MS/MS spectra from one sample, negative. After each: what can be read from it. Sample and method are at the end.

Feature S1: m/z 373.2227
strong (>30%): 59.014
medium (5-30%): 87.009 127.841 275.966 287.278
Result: Tentative composition C19H33O7-. (p = 0.89) The spectrum may be mixed. Retention 14.1 min. Collision energy 30.
Peak assignments: 59.014 C2H3O2- | 87.009 C3H3O3-

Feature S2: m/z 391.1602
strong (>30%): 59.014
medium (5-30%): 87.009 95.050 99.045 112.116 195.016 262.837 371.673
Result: Tentative composition C17H27O10-. (p = 0.59) The spectrum may be mixed. Retention 14.2 min. Collision energy 30.
Peak assignments: 59.014 C2H3O2- | 87.009 C3H3O3- | 95.050 C6H7O- | 99.045 C5H7O2-

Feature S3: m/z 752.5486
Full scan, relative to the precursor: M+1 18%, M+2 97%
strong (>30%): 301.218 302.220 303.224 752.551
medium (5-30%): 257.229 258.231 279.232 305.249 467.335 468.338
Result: Tentative composition C43H77NO7P-. What was isolated is the M+2 isotope of that ion. Retention 14.2 min. Collision energy 30.

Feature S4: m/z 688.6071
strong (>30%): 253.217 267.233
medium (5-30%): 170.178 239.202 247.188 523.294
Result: Tentative formulas, best first: C40H82NO7- 0.20. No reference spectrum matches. The spectrum may be mixed. Retention 14.4 min. Collision energy 30.

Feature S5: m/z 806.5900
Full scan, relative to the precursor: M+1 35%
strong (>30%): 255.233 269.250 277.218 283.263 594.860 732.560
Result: Composition C43H85NO10P-; not identified further. Retention 14.4 min. Collision energy 30.

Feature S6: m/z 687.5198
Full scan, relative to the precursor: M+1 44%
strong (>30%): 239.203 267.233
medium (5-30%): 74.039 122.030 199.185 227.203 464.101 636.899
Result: Tentative composition C42H71O7-. Retention 14.7 min. Collision energy 30.

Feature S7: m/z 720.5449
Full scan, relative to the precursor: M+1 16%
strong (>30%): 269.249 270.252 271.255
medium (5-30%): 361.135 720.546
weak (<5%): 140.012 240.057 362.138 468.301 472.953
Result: Composition C39H77NO8P-; not identified further. What was isolated is the M+2 isotope of that ion. (p = 0.96). Retention 15.2 min. Collision energy 30.

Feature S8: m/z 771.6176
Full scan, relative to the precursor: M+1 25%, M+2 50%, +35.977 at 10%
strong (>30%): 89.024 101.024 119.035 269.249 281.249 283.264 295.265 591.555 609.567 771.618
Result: Tentative composition C44H84NO9-. What was isolated is the M+1 isotope of that ion. (p = 0.88). Retention 15.3 min. Collision energy 30.

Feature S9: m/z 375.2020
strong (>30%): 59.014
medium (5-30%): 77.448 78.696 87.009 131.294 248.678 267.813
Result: Composition C18H31O8-; not identified further. (p = 0.91) The spectrum may be mixed. Retention 15.3 min. Collision energy 30.
Peak assignments: 59.014 C2H3O2- | 87.009 C3H3O3-

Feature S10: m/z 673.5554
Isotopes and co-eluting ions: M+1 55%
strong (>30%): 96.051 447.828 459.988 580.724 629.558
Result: Likely inorganic or metal-containing ion. (p = 0.65). Retention 15.6 min. Collision energy 30.

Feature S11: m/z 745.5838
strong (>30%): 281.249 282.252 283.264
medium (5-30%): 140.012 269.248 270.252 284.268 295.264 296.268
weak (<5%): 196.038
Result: Likely the lipid PE-Cer 39:1;O3 (C41H83N2O7P, [M-H]-). A better scan would help confirm this. (p = 0.84). Retention 15.8 min. Collision energy 30.
Peak assignments: 140.012 C2H7NO4P- | 196.038 C5H11NO5P- | 269.248 C17H33O2- | 281.249 C18H33O2- | 283.264 C18H35O2- | 295.264 C19H35O2-

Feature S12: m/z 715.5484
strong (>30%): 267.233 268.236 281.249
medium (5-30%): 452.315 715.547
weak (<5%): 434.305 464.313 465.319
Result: Tentative composition C40H77NO7P-. Retention 16.1 min. Collision energy 30.

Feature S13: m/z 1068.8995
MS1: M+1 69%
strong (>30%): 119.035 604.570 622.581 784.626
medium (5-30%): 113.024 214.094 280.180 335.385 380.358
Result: No confident formula. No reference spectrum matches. Retention 16.1 min. Collision energy 30.

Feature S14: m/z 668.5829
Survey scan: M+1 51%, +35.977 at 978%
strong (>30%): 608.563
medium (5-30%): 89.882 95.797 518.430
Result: Tentative composition C40H78NO6-. (p = 0.89). Retention 16.4 min. Collision energy 30.
Peak assignments: 608.563 C38H74NO4- loss of C2H4O2

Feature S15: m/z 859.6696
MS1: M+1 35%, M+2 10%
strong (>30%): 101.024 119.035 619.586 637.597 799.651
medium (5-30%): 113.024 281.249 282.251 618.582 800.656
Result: Composition C48H92NO11-; not identified further. What was isolated is the M+1 isotope of that ion. Retention 16.8 min. Collision energy 30.

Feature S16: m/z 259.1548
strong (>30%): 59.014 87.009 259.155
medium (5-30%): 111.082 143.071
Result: C13H23O5-; most likely C12H22O3 as [M+HCOO]-. No structure assigned. (p = 0.72) The spectrum may be mixed. Retention 17.1 min. Collision energy 30.
Peak assignments: 59.014 C2H3O2- | 87.009 C3H3O3- | 111.082 C7H11O- | 143.071 C7H11O3- | 259.155 precursor

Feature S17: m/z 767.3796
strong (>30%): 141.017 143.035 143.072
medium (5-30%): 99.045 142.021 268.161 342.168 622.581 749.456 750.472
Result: No confident formula. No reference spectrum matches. Retention 17.2 min. Collision energy 30.

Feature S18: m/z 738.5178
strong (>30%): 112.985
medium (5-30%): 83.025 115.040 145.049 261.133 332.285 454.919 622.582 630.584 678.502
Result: No confident formula. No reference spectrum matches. Retention 17.3 min. Collision energy 30.

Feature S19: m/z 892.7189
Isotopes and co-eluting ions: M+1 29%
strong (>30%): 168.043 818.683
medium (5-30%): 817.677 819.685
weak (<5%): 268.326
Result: Composition C49H100N2O9P-; not identified further. What was isolated is the M+1 isotope of that ion. Retention 17.4 min. Collision energy 30.

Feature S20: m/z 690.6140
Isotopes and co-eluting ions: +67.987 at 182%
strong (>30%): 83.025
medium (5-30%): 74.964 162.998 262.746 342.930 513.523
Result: Tentative formulas, best first: C42H80N3O4- 0.37. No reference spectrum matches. Retention 17.8 min. Collision energy 30.

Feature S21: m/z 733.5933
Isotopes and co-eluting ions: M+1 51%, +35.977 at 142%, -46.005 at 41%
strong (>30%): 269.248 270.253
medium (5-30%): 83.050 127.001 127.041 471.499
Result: Tentative composition C41H83NO7P-. Likely class: Glycerophospholipids. What was isolated is the M+1 isotope of that ion. (p = 0.84). Retention 17.8 min. Collision energy 30.

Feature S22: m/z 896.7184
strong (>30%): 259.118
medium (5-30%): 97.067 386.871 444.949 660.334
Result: Tentative composition C52H98NO10-. Retention 17.8 min. Collision energy 30.

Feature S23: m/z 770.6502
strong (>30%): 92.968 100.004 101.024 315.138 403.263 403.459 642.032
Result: Tentative composition C45H88NO8-. Retention 17.9 min. Collision energy 30.

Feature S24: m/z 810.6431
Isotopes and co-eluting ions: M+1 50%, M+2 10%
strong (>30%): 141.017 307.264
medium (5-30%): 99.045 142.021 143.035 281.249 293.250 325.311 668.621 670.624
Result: No confident formula. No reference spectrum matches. Retention 17.9 min. Collision energy 30.

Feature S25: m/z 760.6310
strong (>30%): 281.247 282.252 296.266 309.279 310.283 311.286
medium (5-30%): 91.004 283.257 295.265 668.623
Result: Tentative composition C43H86NO9-. Another ion of the same compound would help confirm this. The spectrum may be mixed. Retention 17.9 min. Collision energy 30.

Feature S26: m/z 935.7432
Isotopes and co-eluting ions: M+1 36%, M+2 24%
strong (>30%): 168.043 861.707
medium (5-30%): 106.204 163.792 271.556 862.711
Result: Tentative composition C51H104N2O10P-. (p = 0.71). Retention 18.0 min. Collision energy 30.
Peak assignments: 168.043 C4H11NO4P- | 861.707 C48H98N2O8P- loss of C3H6O2

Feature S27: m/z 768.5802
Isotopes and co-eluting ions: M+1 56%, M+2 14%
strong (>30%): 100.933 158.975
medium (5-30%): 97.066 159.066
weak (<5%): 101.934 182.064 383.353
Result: No confident formula. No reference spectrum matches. Retention 18.2 min. Collision energy 30.

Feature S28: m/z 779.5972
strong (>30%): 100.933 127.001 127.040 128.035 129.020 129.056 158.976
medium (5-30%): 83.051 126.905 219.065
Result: No confident formula. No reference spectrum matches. The spectrum may be mixed. Retention 18.3 min. Collision energy 30.

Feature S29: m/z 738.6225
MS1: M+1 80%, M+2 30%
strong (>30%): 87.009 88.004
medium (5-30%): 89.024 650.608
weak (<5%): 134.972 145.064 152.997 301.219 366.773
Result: Tentative formulas, best first: C44H84NO7- 0.27. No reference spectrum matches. Retention 18.3 min. Collision energy 30.

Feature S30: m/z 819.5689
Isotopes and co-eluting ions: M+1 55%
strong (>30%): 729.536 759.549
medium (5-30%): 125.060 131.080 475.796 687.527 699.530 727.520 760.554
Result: Losses from the precursor: C2H4O2 to 759.549, C5H8O4 to 687.527. No confident formula. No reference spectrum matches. Retention 18.3 min. Collision energy 30.

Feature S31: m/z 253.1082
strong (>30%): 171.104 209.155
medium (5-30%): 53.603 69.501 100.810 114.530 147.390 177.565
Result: Tentative composition C13H17O5-. Another ion of the same compound would help confirm this. The spectrum may be mixed. Retention 18.5 min. Collision energy 30.

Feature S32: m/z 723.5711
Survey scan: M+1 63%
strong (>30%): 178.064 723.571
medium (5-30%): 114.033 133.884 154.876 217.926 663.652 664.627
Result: Tentative formulas, best first: C50H75O3- 0.36. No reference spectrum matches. Retention 19.0 min. Collision energy 30.

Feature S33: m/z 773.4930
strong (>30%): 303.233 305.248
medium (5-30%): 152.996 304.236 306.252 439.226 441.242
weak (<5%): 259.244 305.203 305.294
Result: Likely multiply charged ion. Another ion of the same compound would help confirm this. (p = 0.90) The spectrum may be mixed. Retention 19.3 min. Collision energy 30.

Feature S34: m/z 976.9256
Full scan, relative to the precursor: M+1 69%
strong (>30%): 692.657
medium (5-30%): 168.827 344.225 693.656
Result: Tentative composition C62H122NO6-. (p = 0.64). Retention 19.4 min. Collision energy 30.
Peak assignments: 692.657 C44H86NO4-

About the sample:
Species: Caenorhabditis elegans
Mass spectrometer: Thermo Orbitrap ID-X Tribrid
Preparation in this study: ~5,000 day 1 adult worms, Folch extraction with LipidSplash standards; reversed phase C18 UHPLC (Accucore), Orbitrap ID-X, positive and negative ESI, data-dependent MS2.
Sample: genotype: wild type; medium: NGM plates with OP50, 51 mM NaCl; material: whole worms (day 1 adults); time: day 1 adult; method: negative mode lipidomics, C18
Dataset: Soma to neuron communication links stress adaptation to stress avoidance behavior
